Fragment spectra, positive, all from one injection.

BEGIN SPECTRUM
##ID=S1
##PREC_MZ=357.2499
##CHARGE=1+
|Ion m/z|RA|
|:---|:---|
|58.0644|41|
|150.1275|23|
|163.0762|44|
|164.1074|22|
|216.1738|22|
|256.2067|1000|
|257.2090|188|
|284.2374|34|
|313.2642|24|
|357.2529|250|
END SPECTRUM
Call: Ranked ion formulas (unconfirmed): C22H33N2O2+, score 0.89. The first would be C22H32N2O2 as [M+H]+. Under C22H33N2O2+: peaks explained: 256.2067 C18H26N+, 163.0762 C10H11O2+, 58.0644 C3H8N+. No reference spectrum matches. RT = 16.6 min

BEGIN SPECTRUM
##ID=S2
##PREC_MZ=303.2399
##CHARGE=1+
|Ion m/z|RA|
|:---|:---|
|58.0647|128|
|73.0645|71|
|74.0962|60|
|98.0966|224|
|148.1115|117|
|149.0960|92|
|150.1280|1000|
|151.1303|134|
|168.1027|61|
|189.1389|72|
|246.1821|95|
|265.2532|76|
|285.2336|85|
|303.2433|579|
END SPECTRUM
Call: Fragments with one fitting formula: 150.1280 C10H16N+, 98.0966 C6H12N+, 74.0962 C4H12N+, 58.0647 C3H8N+. Ranked ion formulas (unconfirmed): C19H31N2O+, score 0.46. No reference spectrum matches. RT = 16.7 min

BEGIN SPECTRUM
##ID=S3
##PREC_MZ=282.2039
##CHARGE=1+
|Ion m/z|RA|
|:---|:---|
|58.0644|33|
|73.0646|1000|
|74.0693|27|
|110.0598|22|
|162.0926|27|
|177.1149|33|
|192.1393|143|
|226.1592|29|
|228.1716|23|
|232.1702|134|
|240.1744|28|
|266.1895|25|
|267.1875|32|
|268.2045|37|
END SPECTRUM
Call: Ion formula probably C16H28NO3+. (p = 0.69). RT = 16.7 min.
Peak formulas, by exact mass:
  73.0646 C4H9O+
  192.1393 C12H18NO+ (loss of C4H10O2)
  232.1702 C15H22NO+ (loss of CH6O2)

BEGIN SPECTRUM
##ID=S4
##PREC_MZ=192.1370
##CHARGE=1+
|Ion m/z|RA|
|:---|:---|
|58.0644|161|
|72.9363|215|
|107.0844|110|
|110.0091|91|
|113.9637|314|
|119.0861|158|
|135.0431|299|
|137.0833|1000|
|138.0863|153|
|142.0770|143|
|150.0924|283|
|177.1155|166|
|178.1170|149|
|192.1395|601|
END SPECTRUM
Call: Ion C12H18NO+, likely [M+H]+ of C12H17NO; structure open. (p = 0.77). RT = 17.0 min.
Peak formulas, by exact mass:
  58.0644 C3H8N+
  119.0861 C9H11+ (loss of C3H7NO)
  137.0833 C8H11NO+•
  142.0770 C11H10+•
  150.0924 C9H12NO+ (loss of C3H6)
  177.1155 C11H15NO+•
  192.1395 C12H18NO+ (precursor)

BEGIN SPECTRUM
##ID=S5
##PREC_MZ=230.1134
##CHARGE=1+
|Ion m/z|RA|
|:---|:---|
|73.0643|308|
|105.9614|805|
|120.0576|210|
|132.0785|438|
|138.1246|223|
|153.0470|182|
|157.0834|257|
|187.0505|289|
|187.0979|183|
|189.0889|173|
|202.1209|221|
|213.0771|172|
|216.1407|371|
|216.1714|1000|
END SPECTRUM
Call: Ion formula probably C12H17NNaO2+. Another ion of the same compound would help confirm this. Some main peaks are unassigned, so the spectrum may be mixed. RT = 17.1 min

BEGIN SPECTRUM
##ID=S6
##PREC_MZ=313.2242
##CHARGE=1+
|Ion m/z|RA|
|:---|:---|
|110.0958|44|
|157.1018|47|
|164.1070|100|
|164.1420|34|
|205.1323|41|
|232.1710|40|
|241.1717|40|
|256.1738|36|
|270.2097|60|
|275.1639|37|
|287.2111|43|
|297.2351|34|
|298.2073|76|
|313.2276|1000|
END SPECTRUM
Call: Fragments with one fitting formula: 110.0958 C7H12N+. No confident formula. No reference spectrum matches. RT = 17.3 min

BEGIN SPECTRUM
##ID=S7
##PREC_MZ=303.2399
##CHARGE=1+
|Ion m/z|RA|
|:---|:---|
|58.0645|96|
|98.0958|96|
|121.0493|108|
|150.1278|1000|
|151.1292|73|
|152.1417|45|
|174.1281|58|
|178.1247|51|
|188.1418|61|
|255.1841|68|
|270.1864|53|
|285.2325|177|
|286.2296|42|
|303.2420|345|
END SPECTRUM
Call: Ion C19H31N2O+, likely [M+H]+ of C19H30N2O; structure open. A better scan would help confirm this. (p = 0.73). RT = 17.4 min.
Peak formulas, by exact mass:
  58.0645 C3H8N+
  98.0958 C6H12N+
  150.1278 C10H16N+
  174.1281 C12H16N+
  285.2325 C19H29N2+ (loss of H2O)
  303.2420 C19H31N2O+ (precursor)

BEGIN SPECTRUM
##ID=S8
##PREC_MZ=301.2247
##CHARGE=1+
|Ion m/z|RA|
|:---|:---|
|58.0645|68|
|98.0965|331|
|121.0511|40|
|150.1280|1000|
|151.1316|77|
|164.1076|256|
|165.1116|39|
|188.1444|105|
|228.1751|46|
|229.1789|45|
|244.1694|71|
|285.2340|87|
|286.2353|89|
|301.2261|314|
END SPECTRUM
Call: Ion formula probably C19H29N2O+. (p = 0.66). RT = 17.8 min.
Peak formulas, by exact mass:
  58.0645 C3H8N+
  98.0965 C6H12N+
  150.1280 C10H16N+
  164.1076 C10H14NO+
  188.1444 C13H18N+
  228.1751 C16H22N+ (loss of C3H7NO)
  244.1694 C16H22NO+ (loss of C3H7N)
  301.2261 C19H29N2O+ (precursor)

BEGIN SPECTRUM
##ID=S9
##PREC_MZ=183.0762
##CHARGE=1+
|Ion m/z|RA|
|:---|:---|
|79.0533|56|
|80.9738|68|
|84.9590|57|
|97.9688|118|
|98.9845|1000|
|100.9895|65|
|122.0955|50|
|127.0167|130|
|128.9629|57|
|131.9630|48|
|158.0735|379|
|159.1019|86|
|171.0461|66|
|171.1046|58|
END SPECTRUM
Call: [M+H]+ of C6H15O4P; best candidate, uncertain: Triethyl phosphate, CCOP(=O)(OCC)OCC. (p = 0.62). RT = 17.9 min.
Peak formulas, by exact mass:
  79.0533 C6H7+
  80.9738 H2O3P+
  98.9845 H4O4P+ (loss of C6H12)
Candidates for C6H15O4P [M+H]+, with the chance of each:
  Triethyl phosphate, CCOP(=O)(OCC)OCC 62%
  Diisopropylphosphate, CC(C)OP(=O)(O)OC(C)C 6%
  ethyl 2-methylpropyl hydrogen phosphate, CCOP(=O)(O)OCC(C)C 6%
  not listed 26%

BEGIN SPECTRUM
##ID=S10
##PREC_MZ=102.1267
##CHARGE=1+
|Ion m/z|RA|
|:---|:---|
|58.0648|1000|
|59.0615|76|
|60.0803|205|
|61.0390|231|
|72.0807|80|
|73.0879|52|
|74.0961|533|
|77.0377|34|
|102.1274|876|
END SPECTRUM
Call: [M+H]+ of C6H15N; best candidate, uncertain: Triethylamine, CCN(CC)CC. (p = 0.63). RT = 17.9 min.
Peak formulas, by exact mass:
  58.0648 C3H8N+ (loss of C3H8)
  60.0803 C3H10N+ (loss of C3H6)
  72.0807 C4H10N+ (loss of C2H6)
  74.0961 C4H12N+ (loss of C2H4)
  102.1274 C6H16N+ (precursor)
Candidates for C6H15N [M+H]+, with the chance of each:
  Triethylamine, CCN(CC)CC 63%
  not listed 37%

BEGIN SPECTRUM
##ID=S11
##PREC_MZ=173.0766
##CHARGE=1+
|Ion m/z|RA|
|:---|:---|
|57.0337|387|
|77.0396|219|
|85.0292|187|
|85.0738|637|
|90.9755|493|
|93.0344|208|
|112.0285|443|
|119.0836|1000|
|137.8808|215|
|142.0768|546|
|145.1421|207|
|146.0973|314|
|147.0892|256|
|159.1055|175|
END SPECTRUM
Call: No confident formula. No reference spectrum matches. RT = 18.0 min

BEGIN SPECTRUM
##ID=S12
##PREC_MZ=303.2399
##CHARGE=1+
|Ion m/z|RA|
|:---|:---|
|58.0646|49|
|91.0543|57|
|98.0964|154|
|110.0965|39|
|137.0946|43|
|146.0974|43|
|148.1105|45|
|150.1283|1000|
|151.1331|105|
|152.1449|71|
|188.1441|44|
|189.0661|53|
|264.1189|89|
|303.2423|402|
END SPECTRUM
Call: Ion formula probably C19H31N2O+. (p = 0.59). RT = 18.0 min.
Peak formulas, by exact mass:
  58.0646 C3H8N+
  91.0543 C7H7+
  98.0964 C6H12N+
  146.0974 C10H12N+
  150.1283 C10H16N+
  188.1441 C13H18N+
  303.2423 C19H31N2O+ (precursor)

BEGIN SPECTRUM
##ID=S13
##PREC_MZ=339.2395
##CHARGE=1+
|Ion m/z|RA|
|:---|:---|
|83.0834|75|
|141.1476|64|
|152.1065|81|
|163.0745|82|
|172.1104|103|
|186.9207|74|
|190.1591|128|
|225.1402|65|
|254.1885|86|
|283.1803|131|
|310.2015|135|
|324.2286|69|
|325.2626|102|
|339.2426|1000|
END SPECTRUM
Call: Mass differences fit C4H8 to 283.1803. No confident formula. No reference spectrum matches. RT = 18.3 min

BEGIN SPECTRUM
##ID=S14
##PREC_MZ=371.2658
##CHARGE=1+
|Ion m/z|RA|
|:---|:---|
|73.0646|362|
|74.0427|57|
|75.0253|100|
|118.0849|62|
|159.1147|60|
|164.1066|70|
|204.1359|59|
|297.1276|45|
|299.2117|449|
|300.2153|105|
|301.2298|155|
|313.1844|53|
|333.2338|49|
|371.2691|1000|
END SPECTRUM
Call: Ion formula probably C23H35N2O2+. (p = 0.60). RT = 18.4 min.
Peak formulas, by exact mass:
  73.0646 C4H9O+
  164.1066 C10H14NO+
  299.2117 C19H27N2O+ (loss of C4H8O)
  371.2691 C23H35N2O2+ (precursor)

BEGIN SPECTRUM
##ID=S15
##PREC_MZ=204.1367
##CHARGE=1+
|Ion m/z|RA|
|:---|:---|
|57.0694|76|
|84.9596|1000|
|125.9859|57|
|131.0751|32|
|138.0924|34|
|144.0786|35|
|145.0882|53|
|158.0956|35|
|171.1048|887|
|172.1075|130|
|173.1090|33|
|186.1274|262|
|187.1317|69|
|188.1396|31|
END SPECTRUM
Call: Ion C13H18NO+, likely [M+H]+ of C13H17NO; structure open. (p = 0.96). RT = 18.5 min.
Peak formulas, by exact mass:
  57.0694 C4H9+
  171.1048 C12H13N+•
  186.1274 C13H16N+ (loss of H2O)

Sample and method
Sample origin: Streptomyces sp.
Study design: An endophytic Streptomyces strain from Citrus was cultured in two media and analysed by LC-MS for molecular networking. Culture broth (Meio) and mycelium (Micelio) extracts, some with XAD resin, were compared.
Preparation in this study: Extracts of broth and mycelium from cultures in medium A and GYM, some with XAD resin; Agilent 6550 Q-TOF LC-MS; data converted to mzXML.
Sample: material: mycelium; strain: CBMAI 2043
Dataset: Endophytic Streptomyces sp. CBMAI 2043
MassIVE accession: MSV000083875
